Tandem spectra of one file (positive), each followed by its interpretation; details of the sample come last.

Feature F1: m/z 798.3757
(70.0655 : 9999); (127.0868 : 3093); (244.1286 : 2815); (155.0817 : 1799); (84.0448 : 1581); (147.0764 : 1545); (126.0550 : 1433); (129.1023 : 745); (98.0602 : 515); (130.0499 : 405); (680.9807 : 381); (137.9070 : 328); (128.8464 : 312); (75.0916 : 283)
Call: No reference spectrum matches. No formula scored well. Low-mass fragments fit 155.0817 C7H11N2O2+, 147.0764 C5H11N2O3+, 129.1023 C6H13N2O+, 127.0868 C6H11N2O+, 126.0550 C6H8NO2+, 98.0602 C5H8NO+, 84.0448 C4H6NO+, 70.0655 C4H8N+. Often a marker: 84.0448 (glutamate or glutamine fragment), 70.0655 (proline immonium); isomers are possible. tR 127 s.

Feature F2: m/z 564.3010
(70.0655 : 9999) C4H8N+; (350.2052 : 8603); (564.3018 : 8017) C27H42N5O8+ precursor; (449.2755 : 4467) C23H37N4O5+; (465.2304 : 3513); (120.0811 : 3293) C8H10N+; (217.1176 : 3147) C9H17N2O4+; (86.0965 : 2715) C5H12N+; (89.0599 : 2125); (237.1210 : 2066); (352.1492 : 1743) C16H22N3O6+; (251.1365 : 1739); (351.2083 : 1553); (72.0811 : 1037) C4H10N+
Call: Likely formula C27H41N5O8 ([M+H]+, ion C27H42N5O8+). This scan alone may not settle the call. tR 182 s.

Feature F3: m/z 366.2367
(366.2367 : 9999) C17H33N3NaO4+ precursor; (253.1523 : 6157) C11H22N2NaO3+; (207.1129 : 3635); (70.0655 : 3220) C4H8N+; (138.0549 : 2091) C7H8NO2+; (154.0842 : 1795) C6H13NNaO2+; (120.0809 : 1686) C8H10N+; (86.0965 : 1148) C5H12N+; (126.0550 : 904) C6H8NO2+; (116.0706 : 890) C5H10NO2+; (110.0714 : 823) C5H8N3+; (150.0528 : 643) C6H9NNaO2+; (162.0914 : 628) C10H12NO+; (84.0444 : 459) C4H6NO+
Call: Likely formula C17H33N3O4 ([M+Na]+, ion C17H33N3NaO4+). This ion alone may not settle the call. tR 177 s.

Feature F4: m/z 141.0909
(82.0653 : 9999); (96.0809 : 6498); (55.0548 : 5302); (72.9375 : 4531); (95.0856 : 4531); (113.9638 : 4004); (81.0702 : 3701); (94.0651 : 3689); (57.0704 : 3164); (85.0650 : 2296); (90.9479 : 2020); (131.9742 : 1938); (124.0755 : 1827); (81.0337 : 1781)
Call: The ion is C8H13O2+. Some main peaks are unassigned, so the spectrum may be mixed. tR 193 s.

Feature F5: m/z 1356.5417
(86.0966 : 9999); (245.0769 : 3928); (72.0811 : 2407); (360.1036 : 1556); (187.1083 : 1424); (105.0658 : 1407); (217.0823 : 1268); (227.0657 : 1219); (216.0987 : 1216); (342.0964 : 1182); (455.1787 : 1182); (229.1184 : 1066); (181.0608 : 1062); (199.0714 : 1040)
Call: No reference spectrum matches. No formula scored well. Low-mass fragments fit 105.0658 C3H9N2O2+, 86.0966 C5H12N+, 72.0811 C4H10N+. Often a marker: 86.0966 (leucine or isoleucine immonium); isomers are possible. tR 205 s.

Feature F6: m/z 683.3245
(229.1550 : 9999) C11H21N2O3+; (70.0655 : 7094) C4H8N+; (72.0811 : 2356) C4H10N+; (230.1584 : 470); (84.0447 : 435) C4H6NO+; (86.0967 : 342); (241.0828 : 203)
Call: Ion formula probably C30H47N6O12+. tR 185 s.

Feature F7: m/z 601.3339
(86.0967 : 9999) C5H12N+; (70.0656 : 7494) C4H8N+; (213.1242 : 4401) C10H17N2O3+; (126.0548 : 3562) C6H8NO2+; (98.0601 : 3081) C5H8NO+; (310.1765 : 2583) C15H24N3O4+; (407.2295 : 2285) C20H31N4O5+; (245.0776 : 2054); (84.0447 : 1572) C4H6NO+; (195.1134 : 942) C10H15N2O2+; (226.0833 : 904) C9H12N3O4+; (155.0821 : 798) C7H11N2O2+; (127.0866 : 781) C6H11N2O+; (262.1024 : 701)
Call: Likely O=C(O)C1CCCN1C(=O)C1CCCN1C(=O)C1CCCN1C(=O)C1CCCN1C(=O)C1CCCN1C(=O)C1CCCN1 or a close isomer (C30H44N6O7, [M+H]+). tR 104 s.
Ranked candidates for C30H44N6O7 [M+H]+: O=C(O)C1CCCN1C(=O)C1CCCN1C(=O)C1CCCN1C(=O)C1CCCN1C(=O)C1CCCN1C(=O)C1CCCN1 0.70 | something else 0.30

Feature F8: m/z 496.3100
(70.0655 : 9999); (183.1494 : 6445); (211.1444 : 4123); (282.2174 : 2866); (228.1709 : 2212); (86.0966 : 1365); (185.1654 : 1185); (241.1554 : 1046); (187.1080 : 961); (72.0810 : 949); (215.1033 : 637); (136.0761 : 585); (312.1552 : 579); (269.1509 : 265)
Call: The ion is C21H47NNaO10+. This ion alone may not settle the call. tR 193 s.

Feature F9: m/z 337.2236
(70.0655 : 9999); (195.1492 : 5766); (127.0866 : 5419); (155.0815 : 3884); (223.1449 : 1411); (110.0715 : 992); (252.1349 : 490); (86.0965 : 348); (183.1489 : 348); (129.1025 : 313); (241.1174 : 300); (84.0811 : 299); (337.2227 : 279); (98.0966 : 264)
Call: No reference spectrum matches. Formula candidates: C17H29N4O3+ (score 0.54, explains 82%). If right, neutral C17H28N4O3, [M+H]+. Assuming C17H29N4O3+: fragments: 252.1349 C12H18N3O3+, 223.1449 C12H19N2O2+, 195.1492 C11H19N2O+, 155.0815 C7H11N2O2+, 127.0866 C6H11N2O+, 110.0715 C5H8N3+, 70.0655 C4H8N+. tR 101 s.

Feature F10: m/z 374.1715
(116.0708 : 9999) C5H10NO2+; (70.0655 : 3564) C4H8N+; (120.0809 : 2519) C8H10N+; (89.0598 : 1651); (231.1130 : 1623) C13H15N2O2+; (86.0966 : 1385) C5H12N+; (84.0443 : 835) C4H6NO+; (129.1024 : 709) C6H13N2O+; (133.0860 : 679); (84.0810 : 651) C5H10N+; (186.0919 : 585) C12H12NO+; (132.1020 : 521) C6H14NO2+; (72.0813 : 473) C4H10N+; (90.0631 : 451)
Call: Tentatively O=C1CCC(C(=O)NC(Cc2ccccc2)C(=O)N2CCCC2C(=O)O)N1 or a related isomer (C19H23N3O5, [M+H]+). tR 148 s.
Ranked candidates: O=C1CCC(C(=O)NC(Cc2ccccc2)C(=O)N2CCCC2C(=O)O)N1 as [M+H]+ 0.58 | Glu-Phe-Pro, NC(CCC(=O)O)C(=O)NC(Cc1ccccc1)C(=O)N1CCCC1C(=O)O as [M+H-H2O]+ 0.08 | something else 0.34

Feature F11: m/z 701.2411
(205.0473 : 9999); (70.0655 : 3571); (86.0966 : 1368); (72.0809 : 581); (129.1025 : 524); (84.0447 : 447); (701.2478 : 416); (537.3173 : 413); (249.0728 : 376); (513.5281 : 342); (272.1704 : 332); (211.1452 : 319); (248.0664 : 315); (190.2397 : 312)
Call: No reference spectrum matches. No formula scored well. Low-mass fragments fit 129.1025 C6H13N2O+, 86.0966 C5H12N+, 72.0809 C4H10N+, 70.0655 C4H8N+. Often a marker: 70.0655 (proline immonium); isomers are possible. tR 201 s.

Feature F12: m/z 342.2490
(117.0911 : 9999) C6H13O2+; (89.0597 : 9975) C4H9O2+; (73.0651 : 7646) C4H9O+; (59.0497 : 6884) C3H7O+; (103.0755 : 6176) C5H11O2+; (70.0654 : 5219); (133.0860 : 5185) C6H13O3+; (86.0966 : 3388); (161.1176 : 2739) C8H17O3+; (147.1014 : 1247) C7H15O3+; (325.2223 : 1246) C15H33O7+ loss of NH3; (84.0444 : 949); (328.3184 : 779); (84.0810 : 752)
Call: Ion formula probably C15H36NO7+. This scan alone may not settle the call. tR 186 s.

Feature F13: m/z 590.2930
(70.0655 : 9999) C4H8N+; (86.0966 : 3420) C5H12N+; (127.0866 : 1650) C6H11N2O+; (590.2933 : 1604) C25H41N7NaO8+ precursor; (126.0550 : 1295) C6H8NO2+; (88.0394 : 1291) C3H6NO2+; (147.0764 : 1289) C5H11N2O3+; (129.1023 : 1254) C6H13N2O+; (244.1288 : 1178); (266.1124 : 1159); (98.0603 : 1081) C5H8NO+; (130.0501 : 963) C5H8NO3+; (155.0819 : 940) C7H11N2O2+; (158.0450 : 899) C6H8NO4+
Call: Likely formula C25H41N7O8 ([M+Na]+, ion C25H41N7NaO8+). This ion alone may not settle the call. tR 134 s.

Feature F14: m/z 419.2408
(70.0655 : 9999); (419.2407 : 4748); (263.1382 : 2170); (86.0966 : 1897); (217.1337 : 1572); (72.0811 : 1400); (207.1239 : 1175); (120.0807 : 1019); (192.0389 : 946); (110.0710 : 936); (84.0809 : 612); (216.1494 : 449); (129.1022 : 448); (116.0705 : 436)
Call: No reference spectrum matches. No formula scored well. Low-mass fragments fit 120.0807 C8H10N+, 110.0710 C5H8N3+, 86.0966 C5H12N+, 84.0809 C5H10N+, 72.0811 C4H10N+, 70.0655 C4H8N+. Often a marker: 86.0966 (leucine or isoleucine immonium), 70.0655 (proline immonium); isomers are possible. tR 174 s.

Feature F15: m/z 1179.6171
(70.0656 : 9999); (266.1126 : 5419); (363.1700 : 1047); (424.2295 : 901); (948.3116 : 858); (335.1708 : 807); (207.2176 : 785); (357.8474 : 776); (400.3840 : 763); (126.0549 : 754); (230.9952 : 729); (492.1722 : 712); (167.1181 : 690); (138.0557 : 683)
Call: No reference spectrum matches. No formula scored well. Low-mass fragments fit 167.1181 C9H15N2O+, 138.0557 C7H8NO2+, 126.0549 C6H8NO2+, 70.0656 C4H8N+. Often a marker: 70.0656 (proline immonium); isomers are possible. tR 138 s.

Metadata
Sample origin: Homo sapiens
MS platform: Q Exactive
This injection: time: waking; extract: 80% methanol; material: saliva
Dataset: SEED - Saliva Dataset
Tags: saliva, human, SEED
Repository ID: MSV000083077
